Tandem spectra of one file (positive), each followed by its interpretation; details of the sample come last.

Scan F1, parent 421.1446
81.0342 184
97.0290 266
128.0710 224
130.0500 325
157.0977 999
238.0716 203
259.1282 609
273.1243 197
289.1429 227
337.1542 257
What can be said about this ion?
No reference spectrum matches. No confident formula. By mass alone: 157.0977 C7H13N2O2+, 130.0500 C5H8NO3+, 128.0710 C6H10NO2+, 97.0290 C5H5O2+, 81.0342 C5H5O+. It comes off at 167 s.

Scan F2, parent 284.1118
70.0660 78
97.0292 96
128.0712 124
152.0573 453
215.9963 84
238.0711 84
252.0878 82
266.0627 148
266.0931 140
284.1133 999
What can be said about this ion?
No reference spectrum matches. No confident formula. Neutral losses: CH4O to 252.0878, C2H6O to 238.0711. By mass alone: 128.0712 C6H10NO2+, 97.0292 C5H5O2+. It comes off at 168 s.

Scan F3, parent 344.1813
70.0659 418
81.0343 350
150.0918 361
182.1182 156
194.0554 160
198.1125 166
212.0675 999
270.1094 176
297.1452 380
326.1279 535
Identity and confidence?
Ion C15H26N3O6+, likely [M+H]+ of C15H25N3O6; structure open. It comes off at 168 s.

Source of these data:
Source given for the study: cereal vinegar sediment (food)
Instrument: Q Exactive HF-X
Sample metadata: material: cereal vinegar sediment; extract: 80% methanol; method: positive mode, HSS T3, Q Exactive HF-X
Data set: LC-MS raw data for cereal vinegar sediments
